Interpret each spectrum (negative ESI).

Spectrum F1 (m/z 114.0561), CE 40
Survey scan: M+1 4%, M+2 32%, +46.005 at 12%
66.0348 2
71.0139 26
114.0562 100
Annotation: Ion C5H8NO2-, likely [M-H]- of C5H9NO2; structure open. (p = 0.88). Observed at 8.8 min.
Peak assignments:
  114.0562 C5H8NO2- precursor
  71.0139 C3H3O2- loss of C2H5N
  66.0348 C4H4N- loss of CH4O2

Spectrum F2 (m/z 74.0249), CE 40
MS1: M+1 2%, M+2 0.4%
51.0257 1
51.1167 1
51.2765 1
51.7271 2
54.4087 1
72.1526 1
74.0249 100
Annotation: Ion formula C2H4NO2-; adduct and structure open. May be an in-source fragment. Observed at 8.9 min.

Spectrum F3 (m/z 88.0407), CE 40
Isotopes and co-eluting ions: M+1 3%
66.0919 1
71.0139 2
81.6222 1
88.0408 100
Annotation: Best ion formula, uncertain: C3H6NO2-. Observed at 9.0 min.

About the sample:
Sample origin: Mus musculus
MS platform: Thermo Q Exactive Orbitrap
Dose: 100 mg/kg
Material: tumor interstitial fluid (pancreatic ductal adenocarcinoma)
Treatment: arginase inhibitor CB-1158
Time: 2 hours after treatment
This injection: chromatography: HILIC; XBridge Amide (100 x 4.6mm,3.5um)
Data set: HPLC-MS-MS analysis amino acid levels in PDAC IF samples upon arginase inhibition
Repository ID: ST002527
